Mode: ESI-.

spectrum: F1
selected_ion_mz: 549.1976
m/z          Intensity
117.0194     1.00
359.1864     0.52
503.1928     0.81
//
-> Composition C27H33O12-; not identified further. Confidence 0.99.
Fragment ions: m/z 503.1928 C26H31O10- (CH2O2 lost); m/z 359.1864 C21H27O5- (C6H6O7 lost); m/z 117.0194 C4H5O4-

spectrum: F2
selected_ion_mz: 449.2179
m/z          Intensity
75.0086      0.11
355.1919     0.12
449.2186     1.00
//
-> Composition C24H33O8-; not identified further. Confidence 0.98.
Fragment ions: m/z 449.2186 C24H33O8- (precursor); m/z 355.1919 C22H27O4- (C2H6O4 lost); m/z 75.0086 C2H3O3-

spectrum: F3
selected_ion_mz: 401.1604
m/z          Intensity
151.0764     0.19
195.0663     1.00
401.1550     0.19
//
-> Ion C22H25O7-, likely [M-H]- of C22H26O7; structure open. Likely class: Depsides and depsidones. Confidence 0.99.
Fragment ions: m/z 195.0663 C10H11O4-; m/z 151.0764 C9H11O2-

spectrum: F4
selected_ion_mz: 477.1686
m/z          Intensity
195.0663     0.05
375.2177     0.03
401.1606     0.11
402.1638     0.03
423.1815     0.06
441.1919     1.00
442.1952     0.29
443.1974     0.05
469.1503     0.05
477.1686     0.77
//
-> Ion formula probably C25H30ClO7-. Confidence 0.86.
Fragment ions: m/z 477.1686 C25H30ClO7- (precursor); m/z 441.1919 C25H29O7- (HCl lost); m/z 423.1815 C25H27O6- (H3ClO lost); m/z 401.1606 C22H25O7- (C3H5Cl lost); m/z 195.0663 C10H11O4-

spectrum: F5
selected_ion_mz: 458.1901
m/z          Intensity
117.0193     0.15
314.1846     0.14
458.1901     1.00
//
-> Ion C25H29O8-, likely [M-H]- of C25H30O8; structure open. What was isolated is the M+1 isotope of that ion. Confidence 0.89.

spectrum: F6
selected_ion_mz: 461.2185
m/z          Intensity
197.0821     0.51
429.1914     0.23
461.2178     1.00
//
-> Ion formula probably C25H33O8-. Confidence 0.61.
Fragment ions: m/z 461.2178 C25H33O8- (precursor); m/z 429.1914 C24H29O7- (CH4O lost); m/z 197.0821 C10H13O4-

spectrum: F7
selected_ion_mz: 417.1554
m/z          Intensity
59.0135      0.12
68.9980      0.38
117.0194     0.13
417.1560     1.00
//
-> Ion C22H25O8-, likely [M-H]- of C22H26O8; structure open. Confidence 0.74.
Structure candidates for C22H26O8 [M-H]-, most likely first: 0.16 pseudolaric acid C2, CC(=O)OC12CCC(C(=O)O)=CCC13CCC2C(C)(C=CC=C(C)C(=O)O)OC3=O; 0.84 not listed
Fragment ions: m/z 417.1560 C22H25O8- (precursor); m/z 117.0194 C4H5O4-; m/z 68.9980 C3HO2-; m/z 59.0135 C2H3O2-

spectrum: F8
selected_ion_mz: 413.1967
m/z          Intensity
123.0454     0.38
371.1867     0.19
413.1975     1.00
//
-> Composition C24H29O6-; not identified further. Confidence 0.99.
Fragment ions: m/z 413.1975 C24H29O6- (precursor); m/z 371.1867 C22H27O5- (C2H2O lost); m/z 123.0454 C7H7O2-

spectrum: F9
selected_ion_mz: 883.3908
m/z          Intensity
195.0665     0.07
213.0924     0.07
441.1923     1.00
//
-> Ion formula probably C50H59O14-. Confidence 0.68.
Fragment ions: m/z 441.1923 C25H29O7-; m/z 213.0924 C14H13O2-; m/z 195.0665 C10H11O4-

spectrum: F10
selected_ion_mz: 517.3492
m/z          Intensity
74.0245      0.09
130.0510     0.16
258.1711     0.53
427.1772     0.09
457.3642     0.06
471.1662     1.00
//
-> Composition C26H49N2O8-; not identified further. Some main peaks are unassigned, so the spectrum may be mixed.

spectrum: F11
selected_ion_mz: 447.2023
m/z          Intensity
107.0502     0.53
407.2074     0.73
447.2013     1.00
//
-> Composition C24H31O8-; not identified further. Confidence 0.99.
Fragment ions: m/z 447.2013 C24H31O8- (precursor); m/z 107.0502 C7H7O-

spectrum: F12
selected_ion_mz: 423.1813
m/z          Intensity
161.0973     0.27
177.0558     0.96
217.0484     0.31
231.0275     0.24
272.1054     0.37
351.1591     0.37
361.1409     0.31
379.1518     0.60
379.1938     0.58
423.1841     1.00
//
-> No confident match or formula.

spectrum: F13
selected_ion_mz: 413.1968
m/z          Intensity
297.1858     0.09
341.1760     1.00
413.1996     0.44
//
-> Composition C24H29O6-; not identified further. Confidence 0.99.
Fragment ions: m/z 413.1996 C24H29O6- (precursor); m/z 341.1760 C21H25O4- (C3H4O2 lost); m/z 297.1858 C20H25O2- (C4H4O4 lost)

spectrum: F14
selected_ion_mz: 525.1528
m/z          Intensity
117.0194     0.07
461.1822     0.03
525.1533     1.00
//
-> Ion formula probably C25H30ClO10-. Confidence 0.57.
Fragment ions: m/z 525.1533 C25H30ClO10- (precursor); m/z 461.1822 C24H29O9- (CHClO lost); m/z 117.0194 C4H5O4-

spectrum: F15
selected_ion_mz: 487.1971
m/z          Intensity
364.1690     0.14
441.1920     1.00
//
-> Composition C26H31O9-; not identified further. Confidence 0.98.
Fragment ions: m/z 441.1920 C25H29O7- (CH2O2 lost); m/z 364.1690 C23H24O4-•

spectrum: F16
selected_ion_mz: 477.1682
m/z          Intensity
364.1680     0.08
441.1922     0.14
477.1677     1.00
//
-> Ion formula probably C25H30ClO7-. Confidence 0.79.
Fragment ions: m/z 477.1677 C25H30ClO7- (precursor); m/z 441.1922 C25H29O7- (HCl lost); m/z 364.1680 C23H24O4-•

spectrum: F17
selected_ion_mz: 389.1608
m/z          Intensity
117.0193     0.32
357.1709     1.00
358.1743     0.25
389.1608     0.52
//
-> Composition C21H25O7-; not identified further. This scan alone may not settle the call.

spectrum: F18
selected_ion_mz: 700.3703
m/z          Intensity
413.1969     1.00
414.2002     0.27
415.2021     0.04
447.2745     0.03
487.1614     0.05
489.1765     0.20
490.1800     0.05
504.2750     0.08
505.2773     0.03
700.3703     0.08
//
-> Ranked ion formulas (unconfirmed): C39H58NO6S2- 0.36.

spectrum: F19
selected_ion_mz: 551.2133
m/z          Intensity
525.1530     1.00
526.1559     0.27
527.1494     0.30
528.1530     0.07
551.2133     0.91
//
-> Composition C27H35O12-; not identified further. This scan alone may not settle the call. Some main peaks are unassigned, so the spectrum may be mixed.

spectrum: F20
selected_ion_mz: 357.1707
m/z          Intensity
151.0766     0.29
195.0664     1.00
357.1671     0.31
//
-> Composition C21H25O5-; not identified further. Possibly formed in the source. Confidence 1.00.
Fragment ions: m/z 357.1671 C21H25O5- (precursor); m/z 195.0664 C10H11O4- (C11H14O lost); m/z 151.0766 C9H11O2-

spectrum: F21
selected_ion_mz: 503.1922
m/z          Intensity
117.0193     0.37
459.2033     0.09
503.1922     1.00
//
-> Composition C26H31O10-; not identified further. Confidence 0.96.
Fragment ions: m/z 503.1922 C26H31O10- (precursor); m/z 459.2033 C25H31O8- (CO2 lost); m/z 117.0193 C4H5O4-

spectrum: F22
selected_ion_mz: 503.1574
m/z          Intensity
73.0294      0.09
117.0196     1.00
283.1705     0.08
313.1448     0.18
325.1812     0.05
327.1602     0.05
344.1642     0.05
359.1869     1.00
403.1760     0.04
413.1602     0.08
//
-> Fragments with one fitting formula: 117.0196 C4H5O4-, 73.0294 C3H5O2-.

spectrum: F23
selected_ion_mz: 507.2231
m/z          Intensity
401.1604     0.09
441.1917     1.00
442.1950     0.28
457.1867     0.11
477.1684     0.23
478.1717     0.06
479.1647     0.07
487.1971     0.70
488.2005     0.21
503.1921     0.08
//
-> Ion C26H35O10-, likely [M-H]- of C26H36O10; structure open.

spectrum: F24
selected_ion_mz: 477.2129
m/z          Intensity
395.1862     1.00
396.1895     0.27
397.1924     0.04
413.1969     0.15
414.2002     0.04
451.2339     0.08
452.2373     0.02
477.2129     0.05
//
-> Ion formula probably C25H33O9-. Likely class: Steroids and steroid derivatives. Confidence 0.89.
Fragment ions: m/z 477.2129 C25H33O9- (precursor); m/z 413.1969 C24H29O6- (CH2O2 + H2O lost); m/z 395.1862 C24H27O5- (CH6O4 lost)

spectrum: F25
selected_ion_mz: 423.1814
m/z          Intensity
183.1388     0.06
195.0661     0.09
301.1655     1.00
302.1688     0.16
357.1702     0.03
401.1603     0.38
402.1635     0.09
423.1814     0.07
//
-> Composition C25H27O6-; not identified further. This scan alone may not settle the call.

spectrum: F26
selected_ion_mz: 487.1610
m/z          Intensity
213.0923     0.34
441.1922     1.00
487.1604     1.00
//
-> Ion formula probably C25H27O10-. This scan alone may not settle the call.

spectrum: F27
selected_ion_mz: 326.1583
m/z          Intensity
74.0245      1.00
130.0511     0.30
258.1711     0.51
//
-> Ion C14H25NNaO6-, likely [M-H+HCOONa]- of C13H25NO4; structure open. Likely class: Carboxylic acids and derivatives. Another ion of the same compound would help confirm this. Confidence 0.91.
Fragment ions: m/z 258.1711 C13H24NO4- (CHNaO2 lost); m/z 130.0511 C5H8NO3- (C9H17NaO3 lost); m/z 74.0245 C2H4NO2-

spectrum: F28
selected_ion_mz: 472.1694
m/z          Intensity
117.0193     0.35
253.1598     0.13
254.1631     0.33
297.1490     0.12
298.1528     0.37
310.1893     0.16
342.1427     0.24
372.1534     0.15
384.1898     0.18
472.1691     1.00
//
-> Composition C25H27O9-; not identified further. What was isolated is the M+1 isotope of that ion.

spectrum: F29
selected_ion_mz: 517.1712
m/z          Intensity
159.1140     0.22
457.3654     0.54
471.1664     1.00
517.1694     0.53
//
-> Ion formula probably C26H29O11-. Confidence 0.69.
Fragment ions: m/z 517.1694 C26H29O11- (precursor); m/z 471.1664 C25H27O9- (CH2O2 lost)

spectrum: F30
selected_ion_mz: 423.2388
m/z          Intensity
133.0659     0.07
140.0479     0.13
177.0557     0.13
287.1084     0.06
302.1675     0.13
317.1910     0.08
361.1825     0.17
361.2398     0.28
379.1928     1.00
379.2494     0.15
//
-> Ion C23H35O7-, likely [M-H]- of C23H36O7; structure open. Some main peaks are unassigned, so the spectrum may be mixed.

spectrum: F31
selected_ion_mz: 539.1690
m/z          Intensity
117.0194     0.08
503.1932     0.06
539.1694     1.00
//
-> Composition C26H32ClO10-; not identified further. Confidence 0.92.
Fragment ions: m/z 539.1694 C26H32ClO10- (precursor); m/z 503.1932 C26H31O10- (HCl lost); m/z 117.0194 C4H5O4-

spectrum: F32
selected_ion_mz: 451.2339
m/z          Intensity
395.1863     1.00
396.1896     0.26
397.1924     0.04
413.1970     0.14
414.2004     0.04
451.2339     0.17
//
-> Ranked ion formulas (unconfirmed): C24H35O8- 0.59.

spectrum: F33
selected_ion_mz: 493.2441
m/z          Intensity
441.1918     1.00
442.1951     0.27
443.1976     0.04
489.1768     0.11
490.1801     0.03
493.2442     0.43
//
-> Ion formula probably C26H37O9-. This scan alone may not settle the call. Confidence 0.81.
Fragment ions: m/z 493.2442 C26H37O9- (precursor); m/z 441.1918 C25H29O7- (CH8O2 lost)

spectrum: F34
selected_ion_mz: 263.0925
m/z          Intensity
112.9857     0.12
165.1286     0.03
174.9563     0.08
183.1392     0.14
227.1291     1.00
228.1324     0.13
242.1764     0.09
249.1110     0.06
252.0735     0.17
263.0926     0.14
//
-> Composition C14H15O5-; not identified further. This scan alone may not settle the call. Some main peaks are unassigned, so the spectrum may be mixed.
